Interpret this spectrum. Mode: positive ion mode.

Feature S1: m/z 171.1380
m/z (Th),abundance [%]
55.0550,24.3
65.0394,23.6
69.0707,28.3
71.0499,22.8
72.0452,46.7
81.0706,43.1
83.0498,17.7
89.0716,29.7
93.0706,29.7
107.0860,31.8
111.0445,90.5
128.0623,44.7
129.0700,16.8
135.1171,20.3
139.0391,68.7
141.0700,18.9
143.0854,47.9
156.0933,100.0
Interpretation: Ion formula C10H19O2+; adduct and structure open. Some main peaks are unassigned, so the spectrum may be mixed. CE 27.5.

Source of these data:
Organism listed for the study: Carya illinoinensis
MS platform: Q Exactive
Project: Reference metabolome of Carya illinoinensis, several tissues, redundant spectra removed
